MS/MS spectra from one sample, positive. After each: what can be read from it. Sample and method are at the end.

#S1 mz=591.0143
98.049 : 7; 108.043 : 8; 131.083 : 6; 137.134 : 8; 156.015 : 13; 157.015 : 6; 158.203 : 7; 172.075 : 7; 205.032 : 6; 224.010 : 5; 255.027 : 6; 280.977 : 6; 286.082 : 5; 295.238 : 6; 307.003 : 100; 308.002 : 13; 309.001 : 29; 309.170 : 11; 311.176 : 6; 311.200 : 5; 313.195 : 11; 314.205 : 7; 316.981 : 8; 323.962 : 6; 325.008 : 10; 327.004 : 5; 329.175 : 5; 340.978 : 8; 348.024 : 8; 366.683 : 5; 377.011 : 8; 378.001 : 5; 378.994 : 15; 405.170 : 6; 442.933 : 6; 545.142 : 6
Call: The ion is C20H18Cl2N8NaO4S2+. A better scan would help confirm this. (p = 0.95). RT 2.8 min.

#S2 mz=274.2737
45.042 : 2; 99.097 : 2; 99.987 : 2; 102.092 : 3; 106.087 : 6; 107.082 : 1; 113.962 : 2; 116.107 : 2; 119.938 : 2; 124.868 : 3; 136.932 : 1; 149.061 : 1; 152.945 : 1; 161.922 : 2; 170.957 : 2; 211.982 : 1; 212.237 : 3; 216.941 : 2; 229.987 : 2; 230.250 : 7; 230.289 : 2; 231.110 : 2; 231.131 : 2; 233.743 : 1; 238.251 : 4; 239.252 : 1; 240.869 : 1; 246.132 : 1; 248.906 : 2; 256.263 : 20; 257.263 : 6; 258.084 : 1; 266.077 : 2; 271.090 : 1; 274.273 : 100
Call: C16H36NO2+; most likely C16H35NO2 as [M+H]+. No structure assigned. (p = 0.78). RT 4.1 min.
Assigned peaks: 274.273 = precursor | 256.263 = C16H34NO+ (loss of H2O) | 238.251 = C16H32N+ (loss of 2 H2O) | 212.237 = C14H30N+ (loss of C2H6O2) | 116.107 = C6H14NO+ | 106.087 = C4H12NO2+

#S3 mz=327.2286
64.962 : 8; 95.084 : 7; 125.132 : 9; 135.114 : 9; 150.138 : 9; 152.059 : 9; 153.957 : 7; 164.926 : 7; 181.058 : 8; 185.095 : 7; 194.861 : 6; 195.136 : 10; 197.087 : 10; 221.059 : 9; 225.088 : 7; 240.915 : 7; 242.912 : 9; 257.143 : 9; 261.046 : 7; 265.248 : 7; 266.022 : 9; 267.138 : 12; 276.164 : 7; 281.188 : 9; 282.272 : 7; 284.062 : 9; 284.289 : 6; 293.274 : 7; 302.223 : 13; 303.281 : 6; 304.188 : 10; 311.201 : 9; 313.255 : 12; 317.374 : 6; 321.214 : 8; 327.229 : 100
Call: Ion formula probably C20H32NaO2+. RT 7.7 min.

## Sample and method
Species: Homo sapiens
MS platform: maXis
This injection: blank injection
Clinical group: inflammatory bowel disease
Material: stool
Method: C18 LC-MS/MS, positive mode, maXis
Project: IBD Biobank Stool Samples - C18-LC-MS/MS Positive Polarity
Accession: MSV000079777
